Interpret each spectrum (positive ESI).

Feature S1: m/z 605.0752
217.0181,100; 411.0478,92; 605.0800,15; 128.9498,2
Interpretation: Candidate ion formulas, none certain: C26H21O17+ (88% of fragment height). The first would be C26H20O17 as [M+H]+. Elutes at 9.8 min.

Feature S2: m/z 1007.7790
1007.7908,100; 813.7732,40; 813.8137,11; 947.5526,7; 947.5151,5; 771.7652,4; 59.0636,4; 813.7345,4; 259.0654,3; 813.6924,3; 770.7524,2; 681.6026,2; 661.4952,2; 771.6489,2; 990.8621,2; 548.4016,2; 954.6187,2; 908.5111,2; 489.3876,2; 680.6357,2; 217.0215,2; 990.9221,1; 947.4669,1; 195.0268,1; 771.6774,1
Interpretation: Ion formula probably C65H103N2O6+. This ion alone may not settle the call. Elutes at 9.9 min.

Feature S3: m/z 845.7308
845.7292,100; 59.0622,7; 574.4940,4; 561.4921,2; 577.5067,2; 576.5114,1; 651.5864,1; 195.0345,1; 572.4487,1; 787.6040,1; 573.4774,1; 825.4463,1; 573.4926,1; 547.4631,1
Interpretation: The ion is C52H97N2O6+. This ion alone may not settle the call. Elutes at 9.9 min.

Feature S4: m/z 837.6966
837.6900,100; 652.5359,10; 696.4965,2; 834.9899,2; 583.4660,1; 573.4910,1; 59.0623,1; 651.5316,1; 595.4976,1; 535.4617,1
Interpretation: Ion formula probably C52H94NaO6+. Elutes at 10.2 min.
Fragment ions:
- m/z 573.4910 C37H65O4+
- m/z 583.4660 C36H64NaO4+
- m/z 651.5316 C41H72NaO4+ (loss of C11H22O2)
- m/z 652.5359 C41H73NaO4+•
- m/z 837.6900 C52H94NaO6+ (precursor)

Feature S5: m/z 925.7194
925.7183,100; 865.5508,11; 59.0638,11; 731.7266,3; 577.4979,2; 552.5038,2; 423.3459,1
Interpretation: The ion is C59H98NaO6+. This ion alone may not settle the call. Elutes at 10.2 min.

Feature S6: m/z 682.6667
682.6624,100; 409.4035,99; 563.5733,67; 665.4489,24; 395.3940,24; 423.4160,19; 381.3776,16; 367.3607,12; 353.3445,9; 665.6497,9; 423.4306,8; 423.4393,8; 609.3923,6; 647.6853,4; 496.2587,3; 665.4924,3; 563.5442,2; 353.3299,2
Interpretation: Candidate ion formulas, none certain: C43H88NO4+ (32% of fragment height). Elutes at 10.3 min.

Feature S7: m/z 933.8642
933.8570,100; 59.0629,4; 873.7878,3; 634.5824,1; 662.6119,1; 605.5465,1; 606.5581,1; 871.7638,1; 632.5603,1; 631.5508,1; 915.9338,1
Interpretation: Ion formula probably C59H114NO6+. What was isolated is the M+1 isotope of that ion. Elutes at 11.0 min.

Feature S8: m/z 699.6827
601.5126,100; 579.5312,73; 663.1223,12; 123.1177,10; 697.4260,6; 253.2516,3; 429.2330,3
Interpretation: Likely inorganic or metal-containing ion. Elutes at 12.4 min.

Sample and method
Organism or sample type: Mus musculus
Genotype: db/m control
Health: control
Method: positive ion mode
Material: Retina
Data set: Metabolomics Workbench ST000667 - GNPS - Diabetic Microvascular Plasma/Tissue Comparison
